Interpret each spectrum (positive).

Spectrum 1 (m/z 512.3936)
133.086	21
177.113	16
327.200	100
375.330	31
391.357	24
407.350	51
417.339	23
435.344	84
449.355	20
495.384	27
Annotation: Composition C29H54NO6+; not identified further. This scan alone may not settle the call. RT = 293 s

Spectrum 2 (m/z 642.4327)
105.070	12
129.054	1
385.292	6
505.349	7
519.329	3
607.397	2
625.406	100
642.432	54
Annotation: Ion formula probably C38H60NO7+. Estimated probability 0.51. RT = 295 s.
Peak assignments: 642.432 = C38H60NO7+ (precursor); 625.406 = C38H57O7+; 505.349 = C30H49O6+; 385.292 = C22H41O5+; 105.070 = C8H9+
Structure candidates for C38H56O7 [M+NH4]+, most likely first: 10% CCCCCCCCCCCCCCCC(=O)OCC(O)C1OC(c2ccc(C)cc2)OC2COC(c3ccc(C)cc3)OC21 (in silico); 90% none of these

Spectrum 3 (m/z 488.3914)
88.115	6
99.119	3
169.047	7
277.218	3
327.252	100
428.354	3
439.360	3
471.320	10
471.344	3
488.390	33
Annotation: Ion formula probably C27H54NO6+. RT = 297 s.
Peak assignments: 488.390 = C27H54NO6+ (precursor); 327.252 = C19H35O4+

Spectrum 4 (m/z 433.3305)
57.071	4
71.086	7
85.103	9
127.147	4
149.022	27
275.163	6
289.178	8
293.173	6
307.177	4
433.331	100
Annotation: C27H45O4+; most likely C27H44O4 as [M+H]+. No structure assigned. Class: Benzene and substituted derivatives. Estimated probability 0.96. RT = 302 s.
Peak assignments: 433.331 = C27H45O4+ (precursor); 293.173 = C17H25O4+; 289.178 = C18H25O3+; 275.163 = C17H23O3+; 149.022 = C8H5O3+; 127.147 = C9H19+; 71.086 = C5H11+; 57.071 = C4H9+
Structure candidates for C27H44O4 [M+H]+, most likely first: 30% 2-O-decyl 1-O-nonyl benzene-1,2-dicarboxylate, CCCCCCCCCCOC(=O)c1ccccc1C(=O)OCCCCCCCCC; 3% CC(C)CCCCCCCOC(=O)c1ccccc1C(=O)OCCCCCCC(C)C; 3% CC(CCCOC(=O)c1ccccc1C(=O)OCCC(C)CC(C)(C)C)CC(C)(C)C (in silico); 64% none of these

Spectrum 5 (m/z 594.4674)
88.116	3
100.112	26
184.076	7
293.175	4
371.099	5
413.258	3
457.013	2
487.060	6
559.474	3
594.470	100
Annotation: Small ions: 100.112 C6H14N+. Ranked ion formulas (unconfirmed): C35H64NO6+ 0.11. RT = 304 s

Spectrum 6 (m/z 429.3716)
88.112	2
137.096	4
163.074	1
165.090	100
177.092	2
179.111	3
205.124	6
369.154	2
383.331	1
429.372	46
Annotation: C29H49O2+; most likely C29H48O2 as [M+H]+. No structure assigned. Class: Prenol lipids. Estimated probability 0.83. RT = 305 s.
Peak assignments: 429.372 = C29H49O2+ (precursor); 165.090 = C10H13O2+; 137.096 = C9H13O+
Structure candidates for C29H48O2 [M+H]+, most likely first: 19% Cc1c(C)c2c(c(C)c1O)CCC(C)(C=CCC(C)CCCC(C)CCCC(C)C)O2; 5% Cc1c(C)c2c(c(C)c1O)CCC(C)(CCCC(C)CCCC(C)CCC1CC1C)O2; 4% C=C(C)C(CCC(C)CCCC(C)C)CCC1(C)CCc2c(C)c(O)c(C)c(C)c2O1; 3% CCCCCCCCCCCCCC=CCC1(C)CCc2c(C)c(O)c(C)c(C)c2O1; 69% none of these

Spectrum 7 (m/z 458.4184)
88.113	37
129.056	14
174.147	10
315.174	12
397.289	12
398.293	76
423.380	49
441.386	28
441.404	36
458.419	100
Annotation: Composition C27H56NO4+; not identified further. This scan alone may not settle the call. RT = 307 s

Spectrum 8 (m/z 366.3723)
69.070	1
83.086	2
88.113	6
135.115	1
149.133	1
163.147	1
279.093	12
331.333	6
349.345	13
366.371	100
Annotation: Small ions: 163.147 C12H19+, 149.133 C11H17+, 88.113 C5H14N+, 83.086 C6H11+, 69.070 C5H9+. RT = 320 s

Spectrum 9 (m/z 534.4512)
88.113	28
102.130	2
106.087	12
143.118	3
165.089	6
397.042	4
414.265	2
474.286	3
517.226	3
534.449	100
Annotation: Small ions: 106.087 C4H12NO2+, 88.113 C5H14N+. Ranked ion formulas (unconfirmed): C33H60NO4+ 0.21. RT = 321 s

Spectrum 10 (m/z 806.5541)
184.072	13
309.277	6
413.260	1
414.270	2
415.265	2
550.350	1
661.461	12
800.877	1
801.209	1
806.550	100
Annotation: A weak lead: PC 38:7, C46H78NO8P, [M+H]+. The selected precursor is its M+2 isotope peak. Estimated probability 0.52. RT = 322 s

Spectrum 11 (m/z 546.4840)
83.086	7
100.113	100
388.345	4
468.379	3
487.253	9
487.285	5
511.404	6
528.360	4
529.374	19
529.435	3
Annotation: Small ions: 100.113 C6H14N+, 83.086 C6H11+. Ranked ion formulas (unconfirmed): C35H64NO3+ 0.16. RT = 323 s

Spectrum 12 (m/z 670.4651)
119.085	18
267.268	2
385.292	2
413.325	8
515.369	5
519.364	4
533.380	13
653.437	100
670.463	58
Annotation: C40H64NO7+; most likely C40H60O7 as [M+NH4]+. No structure assigned. Estimated probability 0.79. RT = 323 s.
Peak assignments: 670.463 = C40H64NO7+ (precursor); 653.437 = C40H61O7+; 533.380 = C32H53O6+; 515.369 = C32H51O5+; 413.325 = C24H45O5+; 119.085 = C9H11+
Structure candidates for C40H60O7 [M+NH4]+, most likely first: 30% CCCCCCCCCCCCCCCCCC(=O)OCC(O)C1OC(c2ccc(C)cc2)OC2COC(c3ccc(C)cc3)OC21; 3% CCCCCCCCCCCCCCCCCC(=O)OCC(O)C1OC(c2ccc(C)c(C)c2)OC2COC(c3ccccc3)OC21 (in silico); 3% CCCCCCCCCCCCCCCC(=O)OCC(O)C1OC(c2ccc(CC)cc2)OC2COC(c3ccc(CC)cc3)OC21 (in silico); 64% none of these

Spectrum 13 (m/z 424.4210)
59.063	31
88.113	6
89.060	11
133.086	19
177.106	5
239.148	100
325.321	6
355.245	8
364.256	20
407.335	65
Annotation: Small ions: 89.060 C4H9O2+, 88.113 C5H14N+. RT = 325 s

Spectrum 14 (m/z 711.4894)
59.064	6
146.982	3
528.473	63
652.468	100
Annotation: Ion formula probably C42H67N2O7+. Another ion of the same compound would help confirm this. Estimated probability 0.82. RT = 326 s.
Peak assignments: 652.468 = C41H64O6+•

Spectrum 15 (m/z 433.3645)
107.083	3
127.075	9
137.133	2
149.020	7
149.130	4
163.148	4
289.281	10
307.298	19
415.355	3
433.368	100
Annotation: Ion formula probably C28H49O3+. Estimated probability 0.72. RT = 327 s.
Peak assignments: 433.368 = C28H49O3+ (precursor); 415.355 = C28H47O2+; 307.298 = C21H39O+; 163.148 = C12H19+; 137.133 = C10H17+; 127.075 = C7H11O2+
Structure candidates, most likely first: 7% CC(CCC(=O)OC(C)(C)C)C1CCC2C3CCC4CC(O)CCC4(C)C3CCC12C as [M+H]+; 6% CCOC(=O)CCCCC(C)C1CCC2C3CCC4CC(O)CCC4(C)C3CCC12C as [M+H]+; 5% CCC1C(O)C2C3CCC(C(C)CCC(=O)OC)C3(C)CCC2C2(C)CCC(C)CC12 as [M+H]+; 5% ergosta-3beta,5alpha,6beta,25-tetrol, CC(CCC(C)C(C)(C)O)C1CCC2C3CC(O)C4(O)CC(O)CCC4(C)C3CCC12C as [M+H-H2O]+; 77% none of these

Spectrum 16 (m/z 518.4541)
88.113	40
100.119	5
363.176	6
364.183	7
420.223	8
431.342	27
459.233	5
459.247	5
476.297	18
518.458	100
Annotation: Small ions: 88.113 C5H14N+. RT = 328 s

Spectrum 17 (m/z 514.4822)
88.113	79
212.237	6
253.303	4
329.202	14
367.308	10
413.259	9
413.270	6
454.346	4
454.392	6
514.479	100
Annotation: Small ions: 88.113 C5H14N+. Ranked ion formulas (unconfirmed): C31H64NO4+ 0.23. RT = 330 s

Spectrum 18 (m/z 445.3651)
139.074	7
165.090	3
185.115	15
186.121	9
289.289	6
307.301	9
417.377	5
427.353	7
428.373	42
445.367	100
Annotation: Ion formula probably C29H49O3+. This scan alone may not settle the call. RT = 332 s

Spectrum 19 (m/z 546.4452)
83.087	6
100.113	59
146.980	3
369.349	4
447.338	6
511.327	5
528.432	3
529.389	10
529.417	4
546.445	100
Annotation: Small ions: 100.113 C6H14N+. Ranked ion formulas (unconfirmed): C29H60N3O6+ 0.22. RT = 333 s

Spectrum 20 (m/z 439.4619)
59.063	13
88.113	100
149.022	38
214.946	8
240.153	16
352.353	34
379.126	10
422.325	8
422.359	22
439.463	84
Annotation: Small ions: 88.113 C5H14N+. RT = 338 s

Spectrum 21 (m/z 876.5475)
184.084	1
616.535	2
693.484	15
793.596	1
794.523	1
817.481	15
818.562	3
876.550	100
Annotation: C50H80NNaO8P+; most likely C50H80NO8P as [M+Na]+. No structure assigned. Class: Glycerophospholipids. Estimated probability 0.89. RT = 345 s.
Peak assignments: 876.550 = C50H80NNaO8P+ (precursor); 817.481 = C47H71NaO8P+

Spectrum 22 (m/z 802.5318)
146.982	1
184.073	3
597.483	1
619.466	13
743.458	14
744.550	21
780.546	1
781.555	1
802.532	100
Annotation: Ion formula probably C46H77NO8P+. Estimated probability 0.62. RT = 355 s.
Peak assignments: 802.532 = C46H77NO8P+ (precursor); 743.458 = C43H68O8P+; 184.073 = C5H15NO4P+

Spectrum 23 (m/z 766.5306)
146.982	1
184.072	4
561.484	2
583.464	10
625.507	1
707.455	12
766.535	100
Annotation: Composition C41H78NNaO8P+; not identified further. Estimated probability 0.98. RT = 362 s.
Peak assignments: 766.535 = C41H78NNaO8P+ (precursor); 146.982 = C2H5NaO4P+

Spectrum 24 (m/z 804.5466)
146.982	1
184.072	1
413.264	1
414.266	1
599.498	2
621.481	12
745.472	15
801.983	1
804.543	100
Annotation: Neutral losses: C3H9N to 745.472. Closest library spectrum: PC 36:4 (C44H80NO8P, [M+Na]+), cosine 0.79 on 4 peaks; too weak to name it. RT = 362 s

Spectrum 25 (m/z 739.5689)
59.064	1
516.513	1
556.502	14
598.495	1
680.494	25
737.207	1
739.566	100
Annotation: C40H81N2NaO6P+; most likely C40H81N2O6P as [M+Na]+. No structure assigned. Class: Sphingolipids. Estimated probability 0.89. RT = 364 s.
Peak assignments: 739.566 = C40H81N2NaO6P+ (precursor); 680.494 = C37H72NNaO6P+

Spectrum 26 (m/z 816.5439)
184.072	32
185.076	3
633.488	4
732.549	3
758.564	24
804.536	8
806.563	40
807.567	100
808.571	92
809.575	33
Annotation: Ion formula probably C45H80NNaO8P+. This scan alone may not settle the call. Some main peaks are unassigned, so the spectrum may be mixed. RT = 365 s

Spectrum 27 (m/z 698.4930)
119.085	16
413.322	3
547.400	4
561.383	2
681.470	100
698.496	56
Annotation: Ion formula probably C42H68NO7+. Estimated probability 0.58. RT = 366 s.
Peak assignments: 698.496 = C42H68NO7+ (precursor); 681.470 = C42H65O7+; 547.400 = C33H55O6+; 119.085 = C9H11+
Structure candidates for C42H64O7 [M+NH4]+, most likely first: 14% CCCCCCCCCCCCCCCCCC(=O)OCC(O)C1OC(c2ccc(C)c(C)c2)OC2COC(c3ccc(C)c(C)c3)OC21; 86% none of these

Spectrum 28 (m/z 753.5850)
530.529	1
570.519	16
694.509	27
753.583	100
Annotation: Likely the lipid SM 36:1;O2 (C41H83N2O6P, [M+Na]+). Estimated probability 0.80. RT = 392 s.
Peak assignments: 753.583 = C41H83N2NaO6P+ (precursor); 694.509 = C38H74NNaO6P+

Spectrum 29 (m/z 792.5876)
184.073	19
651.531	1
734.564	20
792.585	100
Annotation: C46H83NO7P+; most likely C46H82NO7P as [M+H]+. No structure assigned. Class: Glycerophospholipids. Estimated probability 0.84. RT = 395 s.
Peak assignments: 792.585 = C46H83NO7P+ (precursor); 734.564 = C44H79O6P+•; 184.073 = C5H15NO4P+

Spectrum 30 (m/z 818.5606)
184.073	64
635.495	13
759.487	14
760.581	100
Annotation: Ion formula probably C47H81NO8P+. RT = 398 s

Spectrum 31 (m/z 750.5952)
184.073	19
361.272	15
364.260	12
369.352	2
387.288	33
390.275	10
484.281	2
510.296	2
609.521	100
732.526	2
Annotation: Ranked ion formulas (unconfirmed): C41H85NO8P+ 0.70; C48H80NO5+ 0.10. If right, neutral C41H84NO8P, [M+H]+. If C41H85NO8P+: peaks explained: 609.521 C34H74O6P+, 390.275 C20H41NO4P+, 387.288 C25H39O3+, 364.260 C18H39NO4P+, 361.272 C23H37O3+, 184.073 C5H15NO4P+. RT = 400 s

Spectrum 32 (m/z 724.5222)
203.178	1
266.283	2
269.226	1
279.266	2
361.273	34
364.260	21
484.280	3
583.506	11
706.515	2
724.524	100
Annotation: A weak lead: PE O-36:5, C41H74NO7P, [M+H]+. Estimated probability 0.59. RT = 401 s.
Peak assignments: 724.524 = C41H75NO7P+ (precursor); 706.515 = C41H73NO6P+; 583.506 = C39H67O3+; 484.280 = C25H43NO6P+; 361.273 = C23H37O3+; 279.266 = C19H35O+; 266.283 = C18H36N+; 203.178 = C15H23+

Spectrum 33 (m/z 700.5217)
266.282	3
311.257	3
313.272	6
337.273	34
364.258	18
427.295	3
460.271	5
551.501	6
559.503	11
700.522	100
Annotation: A weak lead: PE O-34:3, C39H74NO7P, [M+H]+. Estimated probability 0.55. RT = 404 s.
Peak assignments: 700.522 = C39H75NO7P+ (precursor); 551.501 = C35H67O4+; 427.295 = C24H44O4P+; 364.258 = C18H39NO4P+; 337.273 = C21H37O3+; 313.272 = C19H37O3+; 311.257 = C19H35O3+; 266.282 = C18H36N+

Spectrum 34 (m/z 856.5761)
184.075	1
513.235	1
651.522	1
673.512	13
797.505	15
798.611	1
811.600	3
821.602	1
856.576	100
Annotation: C48H84NNaO8P+; most likely C48H84NO8P as [M+Na]+. No structure assigned. Class: Glycerophospholipids. Estimated probability 0.87. RT = 410 s.
Peak assignments: 856.576 = C48H84NNaO8P+ (precursor); 797.505 = C45H75NaO8P+; 513.235 = C27H39NaO6P+; 184.075 = C12H10NO+

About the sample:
Source: Rattus norvegicus
Study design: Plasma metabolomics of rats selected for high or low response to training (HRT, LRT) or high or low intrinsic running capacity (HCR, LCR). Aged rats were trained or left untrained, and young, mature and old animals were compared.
Method: RP LC-QTOF
Material: plasma
Study: Metabolomics Workbench ST000759 - GNPS - Age and exercise effect on metabolomics in rats
Tags: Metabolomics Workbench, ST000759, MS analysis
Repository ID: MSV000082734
